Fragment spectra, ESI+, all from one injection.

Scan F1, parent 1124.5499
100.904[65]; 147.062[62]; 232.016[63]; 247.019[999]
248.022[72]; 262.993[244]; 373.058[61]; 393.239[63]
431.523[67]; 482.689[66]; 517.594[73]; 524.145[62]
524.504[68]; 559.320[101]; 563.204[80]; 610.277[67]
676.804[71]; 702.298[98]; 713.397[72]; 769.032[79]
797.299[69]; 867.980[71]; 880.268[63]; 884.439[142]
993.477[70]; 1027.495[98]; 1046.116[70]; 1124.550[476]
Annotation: C53H75N13NaO13+; most likely C53H75N13O13 as [M+Na]+. No structure assigned. This ion alone may not settle the call. (p = 0.84). Retention 8.8 min.

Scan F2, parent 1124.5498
84.081[67] = C5H10N+; 91.887[93]; 97.070[43]; 98.130[46]
98.872[47]; 119.048[52]; 125.969[49]; 129.102[49] = C6H13N2O+
152.942[48]; 185.130[47]; 203.103[89]; 218.116[45]
247.019[999]; 248.023[108]; 262.993[263]; 308.670[51]
320.224[55]; 372.070[57]; 418.006[59]; 591.902[57]
652.435[57]; 704.497[62]; 713.396[81]; 714.401[65]
775.589[66]; 820.087[56]; 884.438[104]; 1124.550[447] = C53H75N13NaO13+ precursor
Annotation: C53H75N13NaO13+; most likely C53H75N13O13 as [M+Na]+. No structure assigned. This ion alone may not settle the call. (p = 0.84). Retention 8.5 min.

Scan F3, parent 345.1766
84.045[134] = C4H6NO+; 84.081[144] = C5H10N+; 85.048[30]; 87.055[103] = C3H7N2O+
88.039[57] = C3H6NO2+; 89.060[88] = C4H9O2+; 111.008[41] = C5H3O3+; 129.102[999] = C6H13N2O+
130.106[54]; 133.061[652] = C4H9N2O3+; 133.086[53] = C6H13O3+; 139.087[45] = C7H11N2O+
140.071[52] = C7H10NO2+; 185.092[38]; 195.076[63] = C9H11N2O3+; 222.124[132] = C11H16N3O2+
240.134[339] = C11H18N3O3+; 241.138[47]; 258.145[44] = C11H20N3O4+ (C3H5NO2 lost); 327.166[40]
345.177[261] = C14H25N4O6+ precursor
Annotation: C14H25N4O6+; most likely C14H24N4O6 as [M+H]+. No structure assigned. (p = 0.85). Retention 2.0 min.
Possible structures (probability): NCCCCC(NC(=O)C1CCC(=O)N1)C(=O)NC(CO)C(=O)O as [M+H]+ 0.45 | Glu-Lys-Ser, NCCCCC(NC(=O)C(N)CCC(=O)O)C(=O)NC(CO)C(=O)O as [M+H-H2O]+ 0.24 | none of these 0.31

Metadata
Sample origin: Viperidae (Kaznakovi's viper)
Instrument: Q Exactive
Treatment: native buffer without zinc
Material: venom
Project: Testing native proteomics and metal binding on venom
